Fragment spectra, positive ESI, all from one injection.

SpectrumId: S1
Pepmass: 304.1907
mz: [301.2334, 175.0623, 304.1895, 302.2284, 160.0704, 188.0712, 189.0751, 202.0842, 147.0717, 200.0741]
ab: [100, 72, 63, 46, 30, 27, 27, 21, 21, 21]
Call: Ion formula probably C18H26NO3+. Much of the strong signal is not assigned to this ion. RT = 294 s

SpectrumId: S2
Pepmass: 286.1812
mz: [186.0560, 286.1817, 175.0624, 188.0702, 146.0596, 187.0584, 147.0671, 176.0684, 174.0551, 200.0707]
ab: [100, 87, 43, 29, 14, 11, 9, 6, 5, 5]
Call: Reads as calcium adduct ion (CaC15H29NNa+). RT = 296 s

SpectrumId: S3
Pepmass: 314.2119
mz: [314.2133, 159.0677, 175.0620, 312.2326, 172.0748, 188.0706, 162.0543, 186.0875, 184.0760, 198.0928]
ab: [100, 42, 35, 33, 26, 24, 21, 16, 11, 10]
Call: C20H28NO2+; most likely C20H27NO2 as [M+H]+. No structure assigned. RT = 296 s.
Ranked candidates for C20H27NO2 [M+H]+: 1-hydroxy-2-[(Z)-undec-4-enyl]quinolin-4-one, CCCCCCC=CCCCc1cc(=O)c2ccccc2n1O (0.07); 1-methoxy-3-methyl-2-[(E)-non-2-enyl]quinolin-4-one, CCCCCCC=CCc1c(C)c(=O)c2ccccc2n1OC (0.05); other (0.88)
Fragment ions: 162.0543: C9H8NO2+; 172.0748: C11H10NO+; 184.0760: C12H10NO+; 188.0706: C11H10NO2+; 198.0928: C13H12NO+; 314.2133: C20H28NO2+ precursor

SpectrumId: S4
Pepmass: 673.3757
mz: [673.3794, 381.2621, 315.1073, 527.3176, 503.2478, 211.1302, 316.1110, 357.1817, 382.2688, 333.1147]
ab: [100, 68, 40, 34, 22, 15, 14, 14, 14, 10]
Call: Tentatively Rha-Rha-C10-C10, CCCCCCCC(CC(=O)O)OC(=O)CC(CCCCCCC)OC1OC(C)C(O)C(O)C1OC1OC(C)C(O)C(O)C1O or a related isomer (C32H58O13, [M+Na]+). Class: Fatty Acyls. RT = 296 s.
Ranked candidates for C32H58O13 [M+Na]+: Rha-Rha-C10-C10, CCCCCCCC(CC(=O)O)OC(=O)CC(CCCCCCC)OC1OC(C)C(O)C(O)C1OC1OC(C)C(O)C(O)C1O (0.61); CCCCCCCC(CC(=O)O)OC(=O)CC(CCCCCCC)OC1OC(C)C(O)C(OC2OC(C)C(O)C(O)C2O)C1O (0.06); CCCCCCCC(CC(=O)O)OC(=O)CC(CCCCCCC)OC1(OC2OC(C)C(O)C(O)C2O)COC(C)C(O)C1O (0.05); CCCCCC(C)C(CC(=O)O)OC(=O)CC(OC1OC(C)C(O)C(O)C1OC1OC(C)C(O)C(O)C1O)C(C)CCCCC (0.04); other (0.24)
Fragment ions: 211.1302: C10H20NaO3+; 527.3176: C26H48NaO9+; 673.3794: C32H58NaO13+ precursor

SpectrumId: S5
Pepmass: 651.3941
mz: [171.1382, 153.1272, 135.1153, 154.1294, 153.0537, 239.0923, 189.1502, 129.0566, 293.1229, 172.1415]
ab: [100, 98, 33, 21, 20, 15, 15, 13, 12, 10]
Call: Tentatively Rha-Rha-C10-C10, CCCCCCCC(CC(=O)O)OC(=O)CC(CCCCCCC)OC1OC(C)C(O)C(O)C1OC1OC(C)C(O)C(O)C1O or a related isomer (C32H58O13, [M+H]+). RT = 296 s.
Ranked candidates for C32H58O13 [M+H]+: Rha-Rha-C10-C10, CCCCCCCC(CC(=O)O)OC(=O)CC(CCCCCCC)OC1OC(C)C(O)C(O)C1OC1OC(C)C(O)C(O)C1O (0.60); CCCCCCCC(CC(=O)O)OC(=O)CC(CCCCCCC)OC1OC(C)C(O)C(OC2OC(C)C(O)C(O)C2O)C1O (0.12); other (0.28)
Fragment ions: 135.1153: C10H15+; 153.0537: C8H9O3+; 153.1272: C10H17O+; 171.1382: C10H19O2+; 189.1502: C10H21O3+; 239.0923: C12H15O5+; 293.1229: C12H21O8+

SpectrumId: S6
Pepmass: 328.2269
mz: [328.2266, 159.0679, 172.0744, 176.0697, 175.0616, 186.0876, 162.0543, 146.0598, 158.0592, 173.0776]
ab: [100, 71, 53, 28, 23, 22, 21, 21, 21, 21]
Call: Ion formula probably C21H30NO2+. This scan alone may not settle the call. RT = 298 s.
Fragment ions: 146.0598: C9H8NO+; 158.0592: C10H8NO+; 162.0543: C9H8NO2+; 172.0744: C11H10NO+; 176.0697: C10H10NO2+; 328.2266: C21H30NO2+ precursor

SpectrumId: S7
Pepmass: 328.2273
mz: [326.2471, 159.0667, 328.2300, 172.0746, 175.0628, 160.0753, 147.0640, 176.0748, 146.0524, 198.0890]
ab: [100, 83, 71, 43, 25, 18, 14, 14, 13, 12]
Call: C21H30NO2+; most likely C21H29NO2 as [M+H]+. No structure assigned. RT = 300 s.
Ranked candidates for C21H29NO2 [M+H]+: 1-hydroxy-3-methyl-2-[(E)-undec-2-enyl]quinolin-4-one, CCCCCCCCC=CCc1c(C)c(=O)c2ccccc2n1O (0.12); CCCCCCC=CCCCCc1cc(O)c2ccccc2[n+]1[O-] (in silico) (0.10); other (0.78)
Fragment ions: 160.0753: C10H10NO+; 172.0746: C11H10NO+; 198.0890: C13H12NO+; 328.2300: C21H30NO2+ precursor

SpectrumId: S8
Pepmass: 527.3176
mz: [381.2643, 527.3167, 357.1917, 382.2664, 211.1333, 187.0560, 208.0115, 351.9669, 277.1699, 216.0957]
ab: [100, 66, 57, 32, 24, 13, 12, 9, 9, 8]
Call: Tentatively Rha-C10-C10, CCCCCCCC(CC(=O)O)OC(=O)CC(CCCCCCC)OC1OC(C)C(O)C(O)C1O or a related isomer (C26H48O9, [M+Na]+). RT = 300 s.
Ranked candidates for C26H48O9 [M+Na]+: Rha-C10-C10, CCCCCCCC(CC(=O)O)OC(=O)CC(CCCCCCC)OC1OC(C)C(O)C(O)C1O (0.51); other (0.49)
Fragment ions: 211.1333: C12H19O3+; 527.3167: C26H48NaO9+ precursor

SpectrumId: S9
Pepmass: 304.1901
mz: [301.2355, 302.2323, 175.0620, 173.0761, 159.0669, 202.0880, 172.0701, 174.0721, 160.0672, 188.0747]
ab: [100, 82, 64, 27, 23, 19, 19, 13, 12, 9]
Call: Ion formula C18H26NO3+; adduct and structure open. This scan alone may not settle the call. Much of the strong signal is not assigned to this ion. RT = 301 s

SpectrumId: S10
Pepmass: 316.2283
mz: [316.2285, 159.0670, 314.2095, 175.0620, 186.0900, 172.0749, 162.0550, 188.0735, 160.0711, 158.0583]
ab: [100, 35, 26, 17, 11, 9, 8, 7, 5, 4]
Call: C20H30NO2+; most likely C20H29NO2 as [M+H]+. No structure assigned. RT = 304 s.
Fragment ions: 158.0583: C10H8NO+; 162.0550: C9H8NO2+; 172.0749: C11H10NO+; 186.0900: C12H12NO+; 316.2285: C20H30NO2+ precursor

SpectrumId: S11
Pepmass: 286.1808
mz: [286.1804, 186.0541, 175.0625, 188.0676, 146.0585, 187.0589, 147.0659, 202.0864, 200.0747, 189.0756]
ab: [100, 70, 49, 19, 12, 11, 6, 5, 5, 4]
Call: Reads as calcium adduct ion (CaC15H29NNa+). RT = 304 s

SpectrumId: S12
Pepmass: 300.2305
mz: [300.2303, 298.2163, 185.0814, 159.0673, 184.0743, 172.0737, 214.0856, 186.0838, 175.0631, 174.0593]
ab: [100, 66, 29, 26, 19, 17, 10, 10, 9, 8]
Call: Ion formula C20H30NO+; adduct and structure open. RT = 304 s

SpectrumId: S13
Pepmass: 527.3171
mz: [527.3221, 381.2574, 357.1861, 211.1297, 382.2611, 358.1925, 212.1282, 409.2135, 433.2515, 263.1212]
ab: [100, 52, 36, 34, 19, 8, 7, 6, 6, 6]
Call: Likely Rha-C10-C10, CCCCCCCC(CC(=O)O)OC(=O)CC(CCCCCCC)OC1OC(C)C(O)C(O)C1O or a close isomer (C26H48O9, [M+Na]+). RT = 304 s.
Ranked candidates for C26H48O9 [M+Na]+: Rha-C10-C10, CCCCCCCC(CC(=O)O)OC(=O)CC(CCCCCCC)OC1OC(C)C(O)C(O)C1O (0.79); other (0.21)
Fragment ions: 211.1297: C10H20NaO3+; 357.1861: C16H30NaO7+; 381.2574: C20H38NaO5+

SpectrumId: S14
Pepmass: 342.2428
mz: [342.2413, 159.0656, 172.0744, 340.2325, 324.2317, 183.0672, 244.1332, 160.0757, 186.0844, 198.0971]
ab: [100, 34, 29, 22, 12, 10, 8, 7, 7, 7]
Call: C22H32NO2+; most likely C22H31NO2 as [M+H]+. No structure assigned. RT = 306 s

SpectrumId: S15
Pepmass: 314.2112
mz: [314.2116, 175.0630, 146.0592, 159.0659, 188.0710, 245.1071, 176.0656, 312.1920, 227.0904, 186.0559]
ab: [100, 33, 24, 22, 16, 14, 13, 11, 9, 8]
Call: C20H28NO2+; most likely C20H27NO2 as [M+H]+. No structure assigned. RT = 306 s

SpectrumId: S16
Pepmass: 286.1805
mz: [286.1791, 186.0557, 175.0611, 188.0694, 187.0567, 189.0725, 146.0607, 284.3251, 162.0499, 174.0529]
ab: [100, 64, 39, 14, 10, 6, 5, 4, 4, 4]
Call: Ion formula probably C18H24NO2+. RT = 308 s.
Ranked candidates for C18H23NO2 [M+H]+: 1-hydroxy-2-(non-1-en-1-yl)quinolin-4-one, CCCCCCCC=Cc1cc(=O)c2ccccc2n1O (0.21); 3-(3-cyclohexylpropyl)-4-hydroxy-1H-quinolin-2-one, O=c1[nH]c2ccccc2c(O)c1CCCC1CCCCC1 (0.06); 1-hydroxy-2-[(E)-non-2-enyl]quinolin-4-one, CCCCCCC=CCc1cc(=O)c2ccccc2n1O (0.04); other (0.69)
Fragment ions: 146.0607: C9H8NO+; 174.0529: C10H8NO2+; 186.0557: C11H8NO2+; 188.0694: C11H10NO2+ loss of C7H14; 286.1791: C18H24NO2+ precursor

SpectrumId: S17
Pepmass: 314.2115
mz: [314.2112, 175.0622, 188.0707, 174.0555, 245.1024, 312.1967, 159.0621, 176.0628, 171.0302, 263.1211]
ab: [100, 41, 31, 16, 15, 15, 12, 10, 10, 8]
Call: Ion formula probably C20H28NO2+. RT = 308 s

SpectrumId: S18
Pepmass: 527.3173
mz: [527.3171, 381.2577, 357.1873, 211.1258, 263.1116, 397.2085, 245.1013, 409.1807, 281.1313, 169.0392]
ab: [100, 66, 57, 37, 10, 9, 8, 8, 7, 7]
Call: Likely Rha-C10-C10, CCCCCCCC(CC(=O)O)OC(=O)CC(CCCCCCC)OC1OC(C)C(O)C(O)C1O or a close isomer (C26H48O9, [M+Na]+). RT = 310 s.
Ranked candidates for C26H48O9 [M+Na]+: Rha-C10-C10, CCCCCCCC(CC(=O)O)OC(=O)CC(CCCCCCC)OC1OC(C)C(O)C(O)C1O (0.79); other (0.21)
Fragment ions: 381.2577: C20H38NaO5+; 527.3171: C26H48NaO9+ precursor

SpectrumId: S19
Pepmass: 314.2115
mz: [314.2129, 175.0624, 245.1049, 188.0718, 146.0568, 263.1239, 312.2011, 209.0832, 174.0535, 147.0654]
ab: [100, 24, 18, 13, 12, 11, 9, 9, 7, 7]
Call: Ion formula probably C20H28NO2+. RT = 310 s

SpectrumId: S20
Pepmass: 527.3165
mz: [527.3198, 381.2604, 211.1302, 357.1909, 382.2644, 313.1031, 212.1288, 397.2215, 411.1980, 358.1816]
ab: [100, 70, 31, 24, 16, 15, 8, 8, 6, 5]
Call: Tentatively Rha-C10-C10, CCCCCCCC(CC(=O)O)OC(=O)CC(CCCCCCC)OC1OC(C)C(O)C(O)C1O or a related isomer (C26H48O9, [M+Na]+). This scan alone may not settle the call. RT = 312 s.
Ranked candidates for C26H48O9 [M+Na]+: Rha-C10-C10, CCCCCCCC(CC(=O)O)OC(=O)CC(CCCCCCC)OC1OC(C)C(O)C(O)C1O (0.62); CCCCCCCCC(OC(=O)CC(CCCCCCC)OC1OC(C)C(O)C(O)C1O)C(=O)O (0.03); other (0.35)
Fragment ions: 211.1302: C10H20NaO3+; 381.2604: C20H38NaO5+; 397.2215: C19H34NaO7+; 411.1980: C19H32NaO8+; 527.3198: C26H48NaO9+ precursor

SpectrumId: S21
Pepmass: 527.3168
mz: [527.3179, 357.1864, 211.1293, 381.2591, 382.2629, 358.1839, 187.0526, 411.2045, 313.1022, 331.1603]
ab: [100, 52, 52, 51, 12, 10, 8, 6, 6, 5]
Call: Tentatively Rha-C10-C10, CCCCCCCC(CC(=O)O)OC(=O)CC(CCCCCCC)OC1OC(C)C(O)C(O)C1O or a related isomer (C26H48O9, [M+Na]+). This scan alone may not settle the call. RT = 314 s.
Ranked candidates for C26H48O9 [M+Na]+: Rha-C10-C10, CCCCCCCC(CC(=O)O)OC(=O)CC(CCCCCCC)OC1OC(C)C(O)C(O)C1O (0.63); CCCCCCCCC(OC(=O)CC(CCCCCCC)OC1OC(C)C(O)C(O)C1O)C(=O)O (0.03); other (0.34)
Fragment ions: 211.1293: C10H20NaO3+; 357.1864: C16H30NaO7+; 381.2591: C20H38NaO5+; 527.3179: C26H48NaO9+ precursor

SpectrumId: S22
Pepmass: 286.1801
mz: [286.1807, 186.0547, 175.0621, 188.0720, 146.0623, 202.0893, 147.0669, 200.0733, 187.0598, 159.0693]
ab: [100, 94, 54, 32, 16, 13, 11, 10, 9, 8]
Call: Reads as calcium adduct ion (CaC15H29NNa+). RT = 314 s

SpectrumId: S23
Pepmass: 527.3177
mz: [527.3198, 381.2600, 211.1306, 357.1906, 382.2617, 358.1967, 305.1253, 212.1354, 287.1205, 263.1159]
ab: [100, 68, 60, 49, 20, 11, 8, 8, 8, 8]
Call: Likely Rha-C10-C10, CCCCCCCC(CC(=O)O)OC(=O)CC(CCCCCCC)OC1OC(C)C(O)C(O)C1O or a close isomer (C26H48O9, [M+Na]+). RT = 316 s.
Ranked candidates for C26H48O9 [M+Na]+: Rha-C10-C10, CCCCCCCC(CC(=O)O)OC(=O)CC(CCCCCCC)OC1OC(C)C(O)C(O)C1O (0.71); CCCCCCCCC(OC(=O)CC(CCCCCCC)OC1OC(C)C(O)C(O)C1O)C(=O)O (0.03); other (0.26)
Fragment ions: 305.1253: C13H21O8+; 381.2600: C20H38NaO5+; 527.3198: C26H48NaO9+ precursor

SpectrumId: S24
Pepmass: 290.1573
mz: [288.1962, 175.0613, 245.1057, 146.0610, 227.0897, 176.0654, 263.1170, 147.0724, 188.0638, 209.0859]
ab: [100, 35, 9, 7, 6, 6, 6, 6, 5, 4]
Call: Reads as calcium adduct ion (CaC13H29NOCl+). RT = 316 s

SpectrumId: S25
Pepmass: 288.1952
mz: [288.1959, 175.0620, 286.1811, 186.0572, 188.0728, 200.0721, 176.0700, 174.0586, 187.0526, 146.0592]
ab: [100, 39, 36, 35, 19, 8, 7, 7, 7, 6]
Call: Ion formula C18H26NO2+; adduct and structure open. RT = 317 s

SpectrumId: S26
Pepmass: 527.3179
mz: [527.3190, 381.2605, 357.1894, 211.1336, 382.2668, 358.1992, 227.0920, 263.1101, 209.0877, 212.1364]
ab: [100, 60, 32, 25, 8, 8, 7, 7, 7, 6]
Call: Likely Rha-C10-C10, CCCCCCCC(CC(=O)O)OC(=O)CC(CCCCCCC)OC1OC(C)C(O)C(O)C1O or a close isomer (C26H48O9, [M+Na]+). RT = 318 s.
Ranked candidates for C26H48O9 [M+Na]+: Rha-C10-C10, CCCCCCCC(CC(=O)O)OC(=O)CC(CCCCCCC)OC1OC(C)C(O)C(O)C1O (0.77); other (0.23)
Fragment ions: 211.1336: C12H19O3+; 227.0920: C11H15O5+; 381.2605: C20H38NaO5+; 527.3190: C26H48NaO9+ precursor

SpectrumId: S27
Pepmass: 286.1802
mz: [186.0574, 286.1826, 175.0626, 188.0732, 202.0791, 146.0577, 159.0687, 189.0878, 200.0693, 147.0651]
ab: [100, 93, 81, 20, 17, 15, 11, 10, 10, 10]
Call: C18H24NO2+; most likely C18H23NO2 as [M+H]+. No structure assigned. RT = 319 s

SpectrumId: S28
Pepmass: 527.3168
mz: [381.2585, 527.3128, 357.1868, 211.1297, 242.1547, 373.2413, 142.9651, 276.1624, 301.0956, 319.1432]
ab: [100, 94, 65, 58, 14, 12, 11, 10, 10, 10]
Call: Tentatively Rha-C10-C10, CCCCCCCC(CC(=O)O)OC(=O)CC(CCCCCCC)OC1OC(C)C(O)C(O)C1O or a related isomer (C26H48O9, [M+Na]+). RT = 321 s.
Ranked candidates for C26H48O9 [M+Na]+: Rha-C10-C10, CCCCCCCC(CC(=O)O)OC(=O)CC(CCCCCCC)OC1OC(C)C(O)C(O)C1O (0.60); other (0.40)
Fragment ions: 211.1297: C10H20NaO3+; 373.2413: C23H33O4+; 381.2585: C20H38NaO5+; 527.3128: C26H48NaO9+ precursor

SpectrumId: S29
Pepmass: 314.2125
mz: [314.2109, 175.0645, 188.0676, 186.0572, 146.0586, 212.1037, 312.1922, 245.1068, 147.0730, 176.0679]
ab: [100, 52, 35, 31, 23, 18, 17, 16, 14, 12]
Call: Ion formula probably C20H28NO2+. RT = 321 s

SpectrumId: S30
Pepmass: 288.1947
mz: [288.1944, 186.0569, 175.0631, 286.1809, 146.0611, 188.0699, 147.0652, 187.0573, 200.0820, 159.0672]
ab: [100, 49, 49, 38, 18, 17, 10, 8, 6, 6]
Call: Ion formula C18H26NO2+; adduct and structure open. RT = 323 s

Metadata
Source: Pseudomonas aeruginosa
Acquired on: microTOF LC
Preparation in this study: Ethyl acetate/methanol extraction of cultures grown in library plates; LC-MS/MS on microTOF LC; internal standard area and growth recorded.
Strain: PA14
Genotype: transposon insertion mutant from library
Extract: ethyl acetate/methanol
Project: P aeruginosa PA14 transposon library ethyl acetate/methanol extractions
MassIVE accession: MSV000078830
